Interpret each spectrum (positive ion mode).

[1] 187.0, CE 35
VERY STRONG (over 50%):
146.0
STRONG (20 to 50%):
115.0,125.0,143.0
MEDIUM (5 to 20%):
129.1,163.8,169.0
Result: Reads as inorganic or metal-containing ion. Estimated probability 0.65. tR 1178 s.

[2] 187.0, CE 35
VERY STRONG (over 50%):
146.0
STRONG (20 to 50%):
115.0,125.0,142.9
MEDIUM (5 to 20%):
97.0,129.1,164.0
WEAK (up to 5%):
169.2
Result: Reads as inorganic or metal-containing ion. This scan alone may not settle the call. Estimated probability 0.78. tR 1181 s.

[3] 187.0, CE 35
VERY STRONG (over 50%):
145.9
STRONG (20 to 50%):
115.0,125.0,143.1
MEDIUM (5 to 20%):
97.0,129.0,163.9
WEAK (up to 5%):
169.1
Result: Reads as inorganic or metal-containing ion. This scan alone may not settle the call. Estimated probability 0.78. tR 1184 s.

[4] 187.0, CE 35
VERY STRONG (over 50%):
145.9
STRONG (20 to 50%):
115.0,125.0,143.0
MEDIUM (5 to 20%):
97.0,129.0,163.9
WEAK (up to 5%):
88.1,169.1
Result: Reads as inorganic or metal-containing ion. This scan alone may not settle the call. Estimated probability 0.78. tR 1191 s.

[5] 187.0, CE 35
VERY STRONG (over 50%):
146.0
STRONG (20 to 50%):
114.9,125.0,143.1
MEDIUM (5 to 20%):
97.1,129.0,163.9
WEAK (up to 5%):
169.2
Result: Reads as inorganic or metal-containing ion. This scan alone may not settle the call. Estimated probability 0.78. tR 1193 s.

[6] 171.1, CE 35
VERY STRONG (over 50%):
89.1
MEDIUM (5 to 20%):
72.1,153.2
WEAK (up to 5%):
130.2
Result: Best ion formula, uncertain: C9H19N2O+. This scan alone may not settle the call. tR 1193 s.

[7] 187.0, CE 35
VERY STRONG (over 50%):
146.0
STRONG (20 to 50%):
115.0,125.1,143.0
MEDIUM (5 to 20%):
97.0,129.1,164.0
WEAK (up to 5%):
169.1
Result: Reads as inorganic or metal-containing ion. This scan alone may not settle the call. Estimated probability 0.78. tR 1195 s.

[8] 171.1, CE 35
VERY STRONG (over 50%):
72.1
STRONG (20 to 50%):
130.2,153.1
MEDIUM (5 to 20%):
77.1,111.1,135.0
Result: Best ion formula, uncertain: C9H19N2O+. This scan alone may not settle the call. tR 1196 s.

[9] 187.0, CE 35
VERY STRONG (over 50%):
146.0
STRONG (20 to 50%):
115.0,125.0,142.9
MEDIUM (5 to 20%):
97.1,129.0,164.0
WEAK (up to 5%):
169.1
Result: Reads as inorganic or metal-containing ion. This scan alone may not settle the call. Estimated probability 0.78. tR 1198 s.

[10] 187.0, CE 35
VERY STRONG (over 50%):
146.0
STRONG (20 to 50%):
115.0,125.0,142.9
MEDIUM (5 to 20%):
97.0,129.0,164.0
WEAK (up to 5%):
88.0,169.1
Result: Reads as inorganic or metal-containing ion. This scan alone may not settle the call. Estimated probability 0.78. tR 1203 s.

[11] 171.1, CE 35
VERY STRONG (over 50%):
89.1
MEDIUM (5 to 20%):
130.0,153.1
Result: Best ion formula, uncertain: C9H19N2O+. This scan alone may not settle the call. tR 1204 s.

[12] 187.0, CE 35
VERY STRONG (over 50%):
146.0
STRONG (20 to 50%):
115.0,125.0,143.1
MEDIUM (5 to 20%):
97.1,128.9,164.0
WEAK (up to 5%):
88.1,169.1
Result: Reads as inorganic or metal-containing ion. This scan alone may not settle the call. Estimated probability 0.78. tR 1206 s.

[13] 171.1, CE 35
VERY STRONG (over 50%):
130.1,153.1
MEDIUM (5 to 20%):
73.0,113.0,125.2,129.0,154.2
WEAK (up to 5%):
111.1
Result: Best ion formula, uncertain: C9H19N2O+. This scan alone may not settle the call. tR 1206 s.

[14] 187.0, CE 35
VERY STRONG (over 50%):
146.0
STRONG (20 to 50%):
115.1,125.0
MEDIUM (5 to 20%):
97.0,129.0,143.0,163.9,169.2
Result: Reads as inorganic or metal-containing ion. This scan alone may not settle the call. Estimated probability 0.78. tR 1208 s.

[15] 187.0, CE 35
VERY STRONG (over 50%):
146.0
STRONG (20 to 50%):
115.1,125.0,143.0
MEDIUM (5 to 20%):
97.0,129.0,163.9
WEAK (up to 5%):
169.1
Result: Reads as inorganic or metal-containing ion. This scan alone may not settle the call. Estimated probability 0.78. tR 1210 s.

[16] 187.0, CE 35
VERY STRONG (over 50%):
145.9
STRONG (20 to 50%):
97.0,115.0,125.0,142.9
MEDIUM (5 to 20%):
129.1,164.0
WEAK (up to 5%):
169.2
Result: Reads as inorganic or metal-containing ion. This scan alone may not settle the call. Estimated probability 0.78. tR 1213 s.

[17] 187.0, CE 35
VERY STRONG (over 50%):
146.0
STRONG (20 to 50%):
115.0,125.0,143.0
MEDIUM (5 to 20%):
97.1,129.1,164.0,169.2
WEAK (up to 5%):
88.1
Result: Reads as inorganic or metal-containing ion. This scan alone may not settle the call. Estimated probability 0.78. tR 1216 s.

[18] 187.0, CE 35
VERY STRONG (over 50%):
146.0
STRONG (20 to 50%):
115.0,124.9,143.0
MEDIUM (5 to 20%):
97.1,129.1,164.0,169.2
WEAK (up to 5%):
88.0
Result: Reads as inorganic or metal-containing ion. This scan alone may not settle the call. Estimated probability 0.78. tR 1218 s.

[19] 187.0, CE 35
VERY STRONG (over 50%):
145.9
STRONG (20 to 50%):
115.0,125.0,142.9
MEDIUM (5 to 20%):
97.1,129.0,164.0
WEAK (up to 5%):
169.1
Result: Reads as inorganic or metal-containing ion. This scan alone may not settle the call. Estimated probability 0.78. tR 1220 s.

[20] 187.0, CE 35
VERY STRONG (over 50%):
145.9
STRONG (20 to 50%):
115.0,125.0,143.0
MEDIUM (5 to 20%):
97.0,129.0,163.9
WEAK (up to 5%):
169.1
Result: Reads as inorganic or metal-containing ion. This scan alone may not settle the call. Estimated probability 0.78. tR 1223 s.

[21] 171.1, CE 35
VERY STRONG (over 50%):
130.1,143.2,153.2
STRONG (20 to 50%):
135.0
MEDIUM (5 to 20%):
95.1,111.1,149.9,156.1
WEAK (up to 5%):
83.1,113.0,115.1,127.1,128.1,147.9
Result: Best ion formula, uncertain: C9H19N2O+. This scan alone may not settle the call. tR 1223 s.

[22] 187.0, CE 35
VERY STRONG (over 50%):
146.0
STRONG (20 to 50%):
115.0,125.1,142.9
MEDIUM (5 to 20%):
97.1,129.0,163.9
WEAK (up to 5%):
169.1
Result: Reads as inorganic or metal-containing ion. This scan alone may not settle the call. Estimated probability 0.78. tR 1225 s.

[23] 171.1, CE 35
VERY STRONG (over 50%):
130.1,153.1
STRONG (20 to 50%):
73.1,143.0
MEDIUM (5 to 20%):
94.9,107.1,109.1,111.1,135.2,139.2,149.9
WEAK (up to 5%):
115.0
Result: Best ion formula, uncertain: C9H19N2O+. This scan alone may not settle the call. tR 1226 s.

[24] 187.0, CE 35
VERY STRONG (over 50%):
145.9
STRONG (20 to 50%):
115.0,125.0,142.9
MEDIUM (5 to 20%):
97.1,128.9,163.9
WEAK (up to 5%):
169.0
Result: Reads as inorganic or metal-containing ion. This scan alone may not settle the call. Estimated probability 0.78. tR 1228 s.

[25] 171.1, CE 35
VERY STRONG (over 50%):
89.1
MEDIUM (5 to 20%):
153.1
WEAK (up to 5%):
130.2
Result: Best ion formula, uncertain: C9H19N2O+. This scan alone may not settle the call. tR 1228 s.

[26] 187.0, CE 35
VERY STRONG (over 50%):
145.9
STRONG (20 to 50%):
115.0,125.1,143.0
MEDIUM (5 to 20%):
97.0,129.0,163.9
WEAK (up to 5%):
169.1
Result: Reads as inorganic or metal-containing ion. This scan alone may not settle the call. Estimated probability 0.78. tR 1230 s.

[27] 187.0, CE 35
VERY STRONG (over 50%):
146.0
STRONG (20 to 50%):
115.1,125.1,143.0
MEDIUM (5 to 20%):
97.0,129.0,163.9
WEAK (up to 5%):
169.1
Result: Reads as inorganic or metal-containing ion. This scan alone may not settle the call. Estimated probability 0.78. tR 1233 s.

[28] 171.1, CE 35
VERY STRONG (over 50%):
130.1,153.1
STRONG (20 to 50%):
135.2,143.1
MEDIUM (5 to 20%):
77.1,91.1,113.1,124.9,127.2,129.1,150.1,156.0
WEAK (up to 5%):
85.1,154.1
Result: Best ion formula, uncertain: C9H19N2O+. This scan alone may not settle the call. tR 1238 s.

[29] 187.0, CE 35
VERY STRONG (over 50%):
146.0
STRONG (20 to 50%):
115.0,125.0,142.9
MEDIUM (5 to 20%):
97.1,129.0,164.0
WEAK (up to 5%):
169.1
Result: Reads as inorganic or metal-containing ion. Estimated probability 0.65. tR 1258 s.

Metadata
Listed for the study as a whole: Physcomitrium patens, blank sample
Acquired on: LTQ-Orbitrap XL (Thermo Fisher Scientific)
This injection: organism: Physcomitrium patens; tissue: gametophore; strain: Gransden
Project: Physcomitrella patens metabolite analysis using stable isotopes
